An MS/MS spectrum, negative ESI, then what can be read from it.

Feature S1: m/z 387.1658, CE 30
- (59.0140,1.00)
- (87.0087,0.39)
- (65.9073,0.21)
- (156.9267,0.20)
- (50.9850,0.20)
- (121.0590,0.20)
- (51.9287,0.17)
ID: Ion formula C18H27O9-; adduct and structure open. This scan alone may not settle the call. The spectrum may be mixed. RT 13.4 min.

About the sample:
Source: Caenorhabditis elegans
Instrument: Thermo Orbitrap ID-X Tribrid
Sample: medium: NGM plates with OP50, 51 mM NaCl; time: day 1 adult; genotype: osm-8(dr170) ptr-23(dr180) double mutant; method: negative mode lipidomics, C18; material: whole worms (day 1 adults); chromatography: Reversed phase; Thermo Accucore Vanquish C18+ UHPLC (100 x 2.1mm, 1.5um)
Dataset: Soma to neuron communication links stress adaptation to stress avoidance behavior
